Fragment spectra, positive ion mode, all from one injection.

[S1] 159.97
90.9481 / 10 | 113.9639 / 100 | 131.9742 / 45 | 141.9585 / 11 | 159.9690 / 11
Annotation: Likely inorganic or metal-containing ion. tR 22 s.

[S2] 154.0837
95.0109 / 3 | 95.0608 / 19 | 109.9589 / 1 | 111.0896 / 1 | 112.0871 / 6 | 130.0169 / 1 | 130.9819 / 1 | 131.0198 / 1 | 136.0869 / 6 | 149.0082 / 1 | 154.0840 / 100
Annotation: Low-mass fragments fit 95.0608 C5H7N2+. tR 31 s.

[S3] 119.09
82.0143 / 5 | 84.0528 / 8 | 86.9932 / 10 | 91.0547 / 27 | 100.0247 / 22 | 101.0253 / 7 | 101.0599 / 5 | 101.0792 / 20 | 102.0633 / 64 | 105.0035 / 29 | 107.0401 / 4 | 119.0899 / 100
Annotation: Unassigned. tR 34 s.

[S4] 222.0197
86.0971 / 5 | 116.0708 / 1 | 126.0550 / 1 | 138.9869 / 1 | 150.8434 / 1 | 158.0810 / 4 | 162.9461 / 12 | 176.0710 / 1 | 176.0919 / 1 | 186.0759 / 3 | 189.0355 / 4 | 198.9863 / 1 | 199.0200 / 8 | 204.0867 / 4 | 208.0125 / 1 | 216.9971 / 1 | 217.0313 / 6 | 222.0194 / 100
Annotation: No annotation. tR 32 s.

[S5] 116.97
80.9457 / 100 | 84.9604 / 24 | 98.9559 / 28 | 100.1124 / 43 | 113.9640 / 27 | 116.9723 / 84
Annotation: Likely inorganic or metal-containing ion. This scan alone may not settle the call. tR 16 s.

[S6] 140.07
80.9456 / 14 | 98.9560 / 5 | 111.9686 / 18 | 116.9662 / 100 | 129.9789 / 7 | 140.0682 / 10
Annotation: Likely inorganic or metal-containing ion. tR 15 s.

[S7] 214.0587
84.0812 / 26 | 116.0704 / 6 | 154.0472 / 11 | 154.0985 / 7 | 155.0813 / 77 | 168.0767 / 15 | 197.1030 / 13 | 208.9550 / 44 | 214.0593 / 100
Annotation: Not annotated. tR 31 s.

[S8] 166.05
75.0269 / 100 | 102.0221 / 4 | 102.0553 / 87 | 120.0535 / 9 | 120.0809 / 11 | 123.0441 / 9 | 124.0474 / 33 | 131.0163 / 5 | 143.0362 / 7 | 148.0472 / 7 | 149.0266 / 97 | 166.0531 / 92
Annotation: Low-mass fragments fit 102.0553 C4H8NO2+. tR 35 s.

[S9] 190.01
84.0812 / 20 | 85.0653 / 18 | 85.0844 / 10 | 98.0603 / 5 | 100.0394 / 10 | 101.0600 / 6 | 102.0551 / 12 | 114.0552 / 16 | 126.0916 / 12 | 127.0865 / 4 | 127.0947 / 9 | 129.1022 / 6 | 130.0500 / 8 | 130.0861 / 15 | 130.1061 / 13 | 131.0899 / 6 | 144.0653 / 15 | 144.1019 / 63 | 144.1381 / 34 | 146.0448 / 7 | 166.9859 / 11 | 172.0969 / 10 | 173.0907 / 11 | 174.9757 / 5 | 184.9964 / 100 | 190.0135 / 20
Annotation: No confident match or formula. tR 34 s.

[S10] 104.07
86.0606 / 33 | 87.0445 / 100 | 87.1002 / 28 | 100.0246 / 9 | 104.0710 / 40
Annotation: Low-mass fragments fit 87.0445 C4H7O2+, 86.0606 C4H8NO+. tR 35 s.

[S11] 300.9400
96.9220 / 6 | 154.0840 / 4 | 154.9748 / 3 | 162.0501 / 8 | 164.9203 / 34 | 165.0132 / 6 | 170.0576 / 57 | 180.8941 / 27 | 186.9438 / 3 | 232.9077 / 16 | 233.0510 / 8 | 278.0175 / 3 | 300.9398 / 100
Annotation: Likely inorganic or metal-containing ion. This scan alone may not settle the call. tR 31 s.

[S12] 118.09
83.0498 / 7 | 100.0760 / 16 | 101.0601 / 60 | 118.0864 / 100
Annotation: No annotation. tR 34 s.

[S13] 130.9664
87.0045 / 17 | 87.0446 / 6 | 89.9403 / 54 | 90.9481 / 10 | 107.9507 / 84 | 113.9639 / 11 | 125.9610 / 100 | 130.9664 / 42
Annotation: Likely inorganic or metal-containing ion. tR 22 s.

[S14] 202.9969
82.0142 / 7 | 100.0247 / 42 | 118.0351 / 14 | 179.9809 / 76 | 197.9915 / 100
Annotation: Reads as magnesium adduct ion (MgC4H7N2O4S+). tR 28 s.

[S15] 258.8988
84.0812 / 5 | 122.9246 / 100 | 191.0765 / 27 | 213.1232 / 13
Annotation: Likely inorganic or metal-containing ion. tR 30 s.

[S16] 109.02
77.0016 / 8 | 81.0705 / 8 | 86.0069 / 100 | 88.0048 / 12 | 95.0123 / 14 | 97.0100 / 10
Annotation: No annotation. tR 14 s.

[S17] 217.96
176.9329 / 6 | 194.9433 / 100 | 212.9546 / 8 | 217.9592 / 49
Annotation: Likely inorganic or metal-containing ion. tR 21 s.

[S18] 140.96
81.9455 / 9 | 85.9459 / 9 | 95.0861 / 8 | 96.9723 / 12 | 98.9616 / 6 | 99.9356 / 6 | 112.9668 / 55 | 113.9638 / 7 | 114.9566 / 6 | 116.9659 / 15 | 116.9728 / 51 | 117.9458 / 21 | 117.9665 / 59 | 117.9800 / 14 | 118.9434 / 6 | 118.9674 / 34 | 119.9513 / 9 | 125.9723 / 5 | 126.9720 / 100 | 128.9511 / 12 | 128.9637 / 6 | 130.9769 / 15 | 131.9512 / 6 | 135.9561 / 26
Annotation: Likely inorganic or metal-containing ion. tR 13 s.

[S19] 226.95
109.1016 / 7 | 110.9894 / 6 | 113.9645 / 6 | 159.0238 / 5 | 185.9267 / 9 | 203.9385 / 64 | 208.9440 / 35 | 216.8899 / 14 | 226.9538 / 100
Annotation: Likely inorganic or metal-containing ion. tR 15 s.

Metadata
Sample origin: Homo sapiens
MS platform: Q Exactive
Study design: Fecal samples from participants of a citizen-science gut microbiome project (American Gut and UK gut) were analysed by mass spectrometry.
Material: feces
Method: Q Exactive
Dataset: AMG SeedGrant
Accession: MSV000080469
